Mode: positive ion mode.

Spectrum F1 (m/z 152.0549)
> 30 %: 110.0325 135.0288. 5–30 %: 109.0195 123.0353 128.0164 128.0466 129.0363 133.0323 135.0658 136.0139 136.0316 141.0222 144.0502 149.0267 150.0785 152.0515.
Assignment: Ion formula C5H6N5O+; adduct and structure open. This scan alone may not settle the call. Much of the strong signal is not assigned to this ion. It comes off at 23 s.

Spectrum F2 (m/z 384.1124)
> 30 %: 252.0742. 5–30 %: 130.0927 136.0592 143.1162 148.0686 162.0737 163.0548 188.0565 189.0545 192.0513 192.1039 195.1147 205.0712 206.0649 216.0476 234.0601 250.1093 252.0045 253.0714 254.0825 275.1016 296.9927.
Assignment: Likely S-N6-succinyladenosine, O=C(O)CC(Nc1ncnc2c1ncn2C1OC(CO)C(O)C1O)C(=O)O (C14H17N5O8, [M+H]+). Confidence 0.78. It comes off at 41 s.
Assigned peaks: 136.0592 C4H10NO4+; 189.0545 C11H9O3+; 216.0476 C3H10N3O8+
Structure candidates for C14H17N5O8 [M+H]+, most likely first: S-N6-succinyladenosine, O=C(O)CC(Nc1ncnc2c1ncn2C1OC(CO)C(O)C1O)C(=O)O: 78%; something else: 22%

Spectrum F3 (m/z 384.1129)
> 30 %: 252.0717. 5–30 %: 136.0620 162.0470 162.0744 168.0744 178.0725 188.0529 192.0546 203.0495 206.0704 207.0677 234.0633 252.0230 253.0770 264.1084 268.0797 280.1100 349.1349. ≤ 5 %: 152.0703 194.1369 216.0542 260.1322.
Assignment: Likely S-N6-succinyladenosine, O=C(O)CC(Nc1ncnc2c1ncn2C1OC(CO)C(O)C1O)C(=O)O (C14H17N5O8, [M+H]+). Class: Purine nucleosides. Confidence 0.78. It comes off at 42 s.
Assigned peaks: 136.0620 C5H6N5+ protonated adenine; 152.0703 C8H10NO2+; 203.0495 C3H11N2O8+; 206.0704 C13H8N3+; 252.0717 C9H10N5O4+ from *n1cnc2c(NC(CC(=O)O)C(=O)O)ncnc21
Structure candidates for C14H17N5O8 [M+H]+, most likely first: S-N6-succinyladenosine, O=C(O)CC(Nc1ncnc2c1ncn2C1OC(CO)C(O)C1O)C(=O)O: 78%; something else: 22%

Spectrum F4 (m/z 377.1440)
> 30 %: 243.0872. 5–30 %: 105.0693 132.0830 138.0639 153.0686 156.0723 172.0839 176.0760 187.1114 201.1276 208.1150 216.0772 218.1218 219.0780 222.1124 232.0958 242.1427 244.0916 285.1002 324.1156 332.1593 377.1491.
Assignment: [M+H]+ of C17H20N4O6; best candidate, uncertain: Riboflavin, Cc1cc2nc3c(=O)[nH]c(=O)nc-3n(CC(O)C(O)C(O)CO)c2cc1C. Class: Pteridines and derivatives. Confidence 0.58. It comes off at 165 s.
Assigned peaks: 105.0693 C8H9+; 153.0686 C12H9+; 187.1114 C13H15O+; 201.1276 C14H17O+; 216.0772 C11H10N3O2+; 222.1124 C12H16NO3+; 232.0958 C13H14NO3+; 285.1002 C14H13N4O3+; 324.1156 C14H18N3O6+; 377.1491 C17H21N4O6+ (precursor)
Structure candidates for C17H20N4O6 [M+H]+, most likely first: Riboflavin, Cc1cc2nc3c(=O)[nH]c(=O)nc-3n(CC(O)C(O)C(O)CO)c2cc1C: 58%; Cc1ccc2c(nc3c(=O)[nH]c(=O)nc-3n2CC(O)C(O)C(O)CO)c1C: 11%; something else: 31%

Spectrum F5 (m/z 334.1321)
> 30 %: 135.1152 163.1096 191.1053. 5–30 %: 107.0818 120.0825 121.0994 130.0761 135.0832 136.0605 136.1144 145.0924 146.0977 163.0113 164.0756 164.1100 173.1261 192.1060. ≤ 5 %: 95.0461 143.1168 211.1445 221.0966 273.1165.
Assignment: Tentative composition C14H24NO6S+. This scan alone may not settle the call. Confidence 0.73. It comes off at 170 s.
Assigned peaks: 120.0825 C5H14NS+; 121.0994 C9H13+; 135.0832 C6H15OS+; 135.1152 C10H15+; 136.0605 C4H10NO4+; 191.1053 C12H15O2+; 273.1165 C13H21O4S+

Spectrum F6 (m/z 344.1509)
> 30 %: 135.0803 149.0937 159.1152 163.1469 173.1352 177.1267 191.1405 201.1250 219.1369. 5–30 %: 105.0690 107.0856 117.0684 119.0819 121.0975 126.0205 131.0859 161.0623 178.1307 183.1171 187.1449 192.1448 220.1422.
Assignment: Tentative composition C16H26NO5S+. This scan alone may not settle the call. Confidence 0.71. It comes off at 176 s.
Assigned peaks: 105.0690 C8H9+; 107.0856 C8H11+; 117.0684 C9H9+; 126.0205 C2H8NO3S+; 131.0859 C10H11+; 135.0803 C9H11O+; 159.1152 C12H15+; 161.0623 C7H13O2S+; 163.1469 C12H19+; 173.1352 C10H21S+; 177.1267 C12H17O+; 183.1171 C14H15+; 201.1250 C14H17O+; 219.1369 C14H19O2+

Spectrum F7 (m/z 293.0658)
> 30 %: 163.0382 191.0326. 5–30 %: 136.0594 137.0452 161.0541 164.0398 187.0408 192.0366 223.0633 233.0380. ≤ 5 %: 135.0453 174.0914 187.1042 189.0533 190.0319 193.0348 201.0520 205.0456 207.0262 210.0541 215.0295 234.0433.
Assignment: Tentative composition C14H13O7+. Confidence 0.80. It comes off at 189 s.
Assigned peaks: 163.0382 C9H7O3+; 189.0533 C11H9O3+; 191.0326 C10H7O4+

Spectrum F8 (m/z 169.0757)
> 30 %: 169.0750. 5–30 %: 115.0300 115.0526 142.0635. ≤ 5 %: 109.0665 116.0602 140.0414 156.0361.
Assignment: [M+H]+ of C11H8N2; best candidate, uncertain: Norharman, c1ccc2c(c1)[nH]c1cnccc12. Confidence 0.51. It comes off at 203 s.
Assigned peaks: 115.0526 C9H7+; 142.0635 C10H8N+; 169.0750 C11H9N2+ (precursor)
Structure candidates for C11H8N2 [M+H]+, most likely first: Norharman, c1ccc2c(c1)[nH]c1cnccc12: 51%; 5-Carboline, c1ccc2c(c1)[nH]c1ccncc12: 4%; something else: 45%

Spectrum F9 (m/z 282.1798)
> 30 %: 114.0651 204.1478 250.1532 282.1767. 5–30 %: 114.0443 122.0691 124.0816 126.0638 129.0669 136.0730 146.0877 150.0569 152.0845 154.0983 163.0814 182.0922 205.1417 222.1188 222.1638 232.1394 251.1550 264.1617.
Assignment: Ion C14H24N3O3+, likely [M+H]+ of C14H23N3O3; structure open. This scan alone may not settle the call. Confidence 0.73. It comes off at 229 s.
Assigned peaks: 114.0651 C4H8N3O+; 129.0669 C5H9N2O2+; 136.0730 C3H10N3O3+; 154.0983 C7H12N3O+; 182.0922 C8H12N3O2+; 204.1478 C12H18N3+; 250.1532 C13H20N3O2+

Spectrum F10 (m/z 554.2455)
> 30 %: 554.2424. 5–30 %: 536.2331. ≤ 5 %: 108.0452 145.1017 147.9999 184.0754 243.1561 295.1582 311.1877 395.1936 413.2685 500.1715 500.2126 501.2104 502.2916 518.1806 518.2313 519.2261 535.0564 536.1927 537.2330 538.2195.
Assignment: Tentative composition C29H36N3O8+. This scan alone may not settle the call. Confidence 0.73. It comes off at 254 s.
Assigned peaks: 108.0452 C6H6NO+; 145.1017 C11H13+; 184.0754 C12H10NO+; 395.1936 C23H27N2O4+; 518.2313 C29H32N3O6+; 536.2331 C29H34N3O7+; 538.2195 C28H32N3O8+; 554.2424 C29H36N3O8+ (precursor)

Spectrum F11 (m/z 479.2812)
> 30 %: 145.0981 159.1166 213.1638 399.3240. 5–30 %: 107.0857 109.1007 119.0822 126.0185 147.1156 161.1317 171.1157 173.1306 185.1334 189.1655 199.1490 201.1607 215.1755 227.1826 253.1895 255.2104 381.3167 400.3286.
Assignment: Tentative composition C27H43O5S+. Class: Steroids and steroid derivatives. Confidence 0.69. It comes off at 287 s.
Assigned peaks: 107.0857 C8H11+; 109.1007 C8H13+; 147.1156 C11H15+; 159.1166 C12H15+; 161.1317 C12H17+; 171.1157 C13H15+; 173.1306 C13H17+; 185.1334 C14H17+; 189.1655 C11H25S+; 199.1490 C15H19+; 213.1638 C16H21+; 227.1826 C14H27S+; 255.2104 C19H27+; 381.3167 C27H41O+; 399.3240 C27H43O2+

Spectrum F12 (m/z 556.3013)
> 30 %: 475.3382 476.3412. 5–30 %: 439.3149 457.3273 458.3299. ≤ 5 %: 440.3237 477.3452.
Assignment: [M+Na]+ of C27H48O8S; a weak lead is CC(CCCC(C)(O)COS(=O)(=O)O)C1CCC2C3C(O)CC4CC(O)CCC4(C)C3CC(O)C12C or something close to it. Class: Steroids and steroid derivatives. The selected precursor is its M+1 isotope peak. Confidence 0.66. It comes off at 288 s.

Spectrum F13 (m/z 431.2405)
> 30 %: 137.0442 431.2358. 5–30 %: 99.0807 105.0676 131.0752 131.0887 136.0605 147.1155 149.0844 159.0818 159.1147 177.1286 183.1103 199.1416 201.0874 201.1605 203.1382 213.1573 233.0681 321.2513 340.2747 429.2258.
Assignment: No formula scored well. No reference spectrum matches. It comes off at 305 s.

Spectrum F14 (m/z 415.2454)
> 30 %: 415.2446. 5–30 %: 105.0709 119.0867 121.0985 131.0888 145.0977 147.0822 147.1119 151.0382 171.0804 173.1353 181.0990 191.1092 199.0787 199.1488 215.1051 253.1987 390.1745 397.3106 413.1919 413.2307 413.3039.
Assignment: Tentative composition C23H36NaO5+. Another ion of the same compound would help confirm this. It comes off at 309 s.

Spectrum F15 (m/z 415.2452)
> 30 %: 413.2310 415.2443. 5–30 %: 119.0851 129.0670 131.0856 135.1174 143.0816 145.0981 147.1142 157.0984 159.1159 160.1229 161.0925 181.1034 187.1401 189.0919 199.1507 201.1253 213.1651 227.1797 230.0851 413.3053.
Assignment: Tentative composition C23H36NaO5+. Another ion of the same compound would help confirm this. Confidence 0.59. It comes off at 312 s.
Assigned peaks: 119.0851 C9H11+; 131.0856 C10H11+; 135.1174 C10H15+; 159.1159 C12H15+; 161.0925 C9H14NaO+; 189.0919 C12H13O2+; 213.1651 C16H21+; 227.1797 C17H23+; 415.2443 C23H36NaO5+ (precursor)

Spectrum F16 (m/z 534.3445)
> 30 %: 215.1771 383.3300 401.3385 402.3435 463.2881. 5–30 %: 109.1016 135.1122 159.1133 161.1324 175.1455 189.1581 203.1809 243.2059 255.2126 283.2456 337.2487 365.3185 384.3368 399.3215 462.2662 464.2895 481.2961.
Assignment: Ion C27H52NO7S+, likely [M+NH4]+ of C27H48O7S; structure open. Confidence 0.81. It comes off at 322 s.
Assigned peaks: 109.1016 C8H13+; 161.1324 C12H17+; 215.1771 C16H23+; 283.2456 C18H35S+; 337.2487 C24H33O+; 383.3300 C24H47OS+; 463.2881 C27H43O4S+; 481.2961 C27H45O5S+

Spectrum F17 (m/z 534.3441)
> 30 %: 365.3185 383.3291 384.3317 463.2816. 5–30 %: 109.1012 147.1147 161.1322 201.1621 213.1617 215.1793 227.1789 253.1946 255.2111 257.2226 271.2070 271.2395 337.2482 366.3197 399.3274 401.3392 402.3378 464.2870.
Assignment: Tentative composition C27H52NO7S+. It comes off at 325 s.

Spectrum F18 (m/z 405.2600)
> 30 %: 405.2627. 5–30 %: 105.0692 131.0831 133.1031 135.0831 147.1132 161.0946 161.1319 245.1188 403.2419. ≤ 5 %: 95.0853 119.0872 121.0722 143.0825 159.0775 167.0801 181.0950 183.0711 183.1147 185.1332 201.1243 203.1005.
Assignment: Tentative composition C24H37O5+. It comes off at 346 s.

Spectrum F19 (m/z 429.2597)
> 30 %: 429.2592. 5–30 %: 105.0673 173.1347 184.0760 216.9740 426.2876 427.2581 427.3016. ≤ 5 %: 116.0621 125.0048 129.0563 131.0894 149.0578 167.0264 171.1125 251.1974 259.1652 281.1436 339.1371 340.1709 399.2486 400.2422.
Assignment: Neutral losses: CH2O to 399.2486. No formula scored well. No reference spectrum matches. It comes off at 353 s.

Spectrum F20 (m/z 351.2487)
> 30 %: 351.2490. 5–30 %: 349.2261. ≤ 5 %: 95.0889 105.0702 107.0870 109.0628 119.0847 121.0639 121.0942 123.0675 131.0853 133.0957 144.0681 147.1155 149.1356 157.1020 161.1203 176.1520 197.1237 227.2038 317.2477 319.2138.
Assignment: By mass alone: 133.0957 C5H13N2O2+, 107.0870 C8H11+, 105.0702 C8H9+. No formula scored well. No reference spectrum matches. It comes off at 380 s.

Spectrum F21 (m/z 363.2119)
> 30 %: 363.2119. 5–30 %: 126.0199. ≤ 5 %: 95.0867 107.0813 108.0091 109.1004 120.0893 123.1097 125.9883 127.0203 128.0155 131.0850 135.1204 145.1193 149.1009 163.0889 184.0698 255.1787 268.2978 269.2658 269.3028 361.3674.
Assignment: Ion formula C19H32NaO5+; adduct and structure open. Another ion of the same compound would help confirm this. It comes off at 387 s.

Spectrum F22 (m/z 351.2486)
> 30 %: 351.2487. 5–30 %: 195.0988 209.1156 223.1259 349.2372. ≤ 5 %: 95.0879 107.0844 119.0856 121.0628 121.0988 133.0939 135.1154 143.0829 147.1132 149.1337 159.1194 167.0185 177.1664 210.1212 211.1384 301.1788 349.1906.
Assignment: By mass alone: 149.1337 C11H17+, 119.0856 C9H11+. No formula scored well. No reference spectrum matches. It comes off at 389 s.

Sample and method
Source given for the study: animalia
MS platform: maXis
Preparation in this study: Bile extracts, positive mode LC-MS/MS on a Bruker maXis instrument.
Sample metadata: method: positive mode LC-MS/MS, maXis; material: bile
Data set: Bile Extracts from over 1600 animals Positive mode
Keywords: Bile Acids, Animals, Bile Salts
